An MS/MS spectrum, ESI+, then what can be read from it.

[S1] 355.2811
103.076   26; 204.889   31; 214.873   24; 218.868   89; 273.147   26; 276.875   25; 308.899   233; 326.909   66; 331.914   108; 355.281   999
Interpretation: Ion formula probably C19H40NaO4+. Another ion of the same compound would help confirm this. Eluted at 6.0 min.

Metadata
Organism or sample type: Solanum tuberosum
MS platform: Orbitrap
Sample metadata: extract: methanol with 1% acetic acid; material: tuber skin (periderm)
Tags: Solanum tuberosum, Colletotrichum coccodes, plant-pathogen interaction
